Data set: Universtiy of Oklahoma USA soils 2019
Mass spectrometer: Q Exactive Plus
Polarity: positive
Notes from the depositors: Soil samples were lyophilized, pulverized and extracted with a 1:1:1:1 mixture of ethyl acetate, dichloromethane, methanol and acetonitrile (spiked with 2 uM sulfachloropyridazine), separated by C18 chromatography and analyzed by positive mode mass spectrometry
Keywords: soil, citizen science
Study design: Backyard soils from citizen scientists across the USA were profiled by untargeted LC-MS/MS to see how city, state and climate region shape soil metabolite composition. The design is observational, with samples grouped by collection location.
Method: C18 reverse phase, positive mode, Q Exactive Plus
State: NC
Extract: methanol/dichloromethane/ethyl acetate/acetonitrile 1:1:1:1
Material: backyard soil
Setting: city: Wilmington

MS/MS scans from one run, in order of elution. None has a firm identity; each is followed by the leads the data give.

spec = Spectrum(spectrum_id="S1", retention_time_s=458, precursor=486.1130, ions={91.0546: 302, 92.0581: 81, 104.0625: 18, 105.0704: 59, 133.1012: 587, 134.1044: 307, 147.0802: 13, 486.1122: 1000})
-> By mass alone: 133.1012 C10H13+, 105.0704 C8H9+, 91.0546 C7H7+. No confident formula. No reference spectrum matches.

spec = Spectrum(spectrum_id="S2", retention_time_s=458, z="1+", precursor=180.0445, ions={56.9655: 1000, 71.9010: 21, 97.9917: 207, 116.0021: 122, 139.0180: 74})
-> Reads as calcium adduct ion (CaC6H10N3O+). Confidence 0.94.

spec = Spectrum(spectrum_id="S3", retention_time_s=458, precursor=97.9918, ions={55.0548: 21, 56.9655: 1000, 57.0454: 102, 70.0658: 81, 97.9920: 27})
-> Reads as inorganic or metal-containing ion. This scan alone may not settle the call. Confidence 0.78.

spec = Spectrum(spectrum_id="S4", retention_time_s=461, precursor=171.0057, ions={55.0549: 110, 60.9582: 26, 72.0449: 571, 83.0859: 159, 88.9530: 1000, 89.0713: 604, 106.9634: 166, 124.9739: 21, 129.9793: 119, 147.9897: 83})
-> Ion formula probably C8H4NaO3+. Another ion of the same compound would help confirm this. Much of the strong signal is not assigned to this ion.

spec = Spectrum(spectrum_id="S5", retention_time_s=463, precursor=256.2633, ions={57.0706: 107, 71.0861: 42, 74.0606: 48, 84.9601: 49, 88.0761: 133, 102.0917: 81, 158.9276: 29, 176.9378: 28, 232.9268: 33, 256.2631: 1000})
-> Peaks explained: 102.0917 C5H12NO+, 88.0761 C4H10NO+, 74.0606 C3H8NO+, 71.0861 C5H11+, 57.0706 C4H9+. Tentatively Palmitamide, CCCCCCCCCCCCCCCC(N)=O or a related isomer (C16H33NO, [M+H]+). Class: Fatty Acyls. Confidence 0.66.
Ranked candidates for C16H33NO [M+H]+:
- Palmitamide, CCCCCCCCCCCCCCCC(N)=O (0.66)
- not listed (0.34)

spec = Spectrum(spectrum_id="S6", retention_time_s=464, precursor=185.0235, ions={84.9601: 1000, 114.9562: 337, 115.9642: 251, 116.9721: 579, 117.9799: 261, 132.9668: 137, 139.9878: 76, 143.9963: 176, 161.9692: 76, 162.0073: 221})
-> Reads as inorganic or metal-containing ion. Confidence 0.80.

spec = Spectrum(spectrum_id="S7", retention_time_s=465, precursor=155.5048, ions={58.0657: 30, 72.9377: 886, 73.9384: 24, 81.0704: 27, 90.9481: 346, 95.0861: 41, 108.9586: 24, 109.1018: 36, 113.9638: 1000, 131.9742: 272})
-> Reads as inorganic or metal-containing ion. Confidence 0.80.

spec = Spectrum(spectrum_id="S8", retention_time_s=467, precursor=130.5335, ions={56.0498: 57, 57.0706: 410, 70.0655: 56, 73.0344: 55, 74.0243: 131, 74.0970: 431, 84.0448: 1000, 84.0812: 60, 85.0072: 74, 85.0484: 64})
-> No confident formula. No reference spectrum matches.

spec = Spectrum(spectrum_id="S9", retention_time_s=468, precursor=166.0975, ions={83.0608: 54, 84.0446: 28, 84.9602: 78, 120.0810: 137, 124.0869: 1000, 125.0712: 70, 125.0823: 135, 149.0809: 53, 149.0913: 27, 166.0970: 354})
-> Losses from the precursor: C2H2O to 124.0869. Fragments: 125.0712 C6H9N2O+, 124.0869 C6H10N3+, 83.0608 C4H7N2+. C8H12N3O+; most likely C8H11N3O as [M+H]+. No structure assigned. Confidence 0.85.

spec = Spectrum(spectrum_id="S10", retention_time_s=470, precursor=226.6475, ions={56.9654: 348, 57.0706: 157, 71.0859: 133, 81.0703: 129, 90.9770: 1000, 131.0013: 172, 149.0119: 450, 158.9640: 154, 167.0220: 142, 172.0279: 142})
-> No confident formula. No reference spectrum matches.

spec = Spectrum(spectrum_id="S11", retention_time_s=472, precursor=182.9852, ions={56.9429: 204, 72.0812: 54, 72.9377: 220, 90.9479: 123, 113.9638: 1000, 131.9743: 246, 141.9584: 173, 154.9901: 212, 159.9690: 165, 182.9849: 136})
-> Reads as inorganic or metal-containing ion. Confidence 0.80.

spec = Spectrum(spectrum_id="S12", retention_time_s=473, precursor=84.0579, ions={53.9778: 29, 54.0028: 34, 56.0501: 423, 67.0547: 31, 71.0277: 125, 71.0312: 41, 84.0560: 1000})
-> By mass alone: 67.0547 C5H7+, 56.0501 C3H6N+. No confident formula. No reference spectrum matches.

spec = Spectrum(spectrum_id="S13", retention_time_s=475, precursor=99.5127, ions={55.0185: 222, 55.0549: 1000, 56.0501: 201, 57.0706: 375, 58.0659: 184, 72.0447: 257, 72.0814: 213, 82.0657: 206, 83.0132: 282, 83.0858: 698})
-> No confident formula. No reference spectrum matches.

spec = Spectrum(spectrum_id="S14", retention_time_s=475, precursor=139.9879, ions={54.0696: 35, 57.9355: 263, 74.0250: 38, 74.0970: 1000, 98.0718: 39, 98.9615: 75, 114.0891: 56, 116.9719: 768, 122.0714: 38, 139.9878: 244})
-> Reads as inorganic or metal-containing ion. This scan alone may not settle the call. Confidence 0.78.

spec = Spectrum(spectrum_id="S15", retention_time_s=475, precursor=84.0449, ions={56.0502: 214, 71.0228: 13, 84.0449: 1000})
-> Losses from the precursor: CO to 56.0502. C4H6NO+; most likely C4H5NO as [M+H]+. No structure assigned. This scan alone may not settle the call. Confidence 0.75.
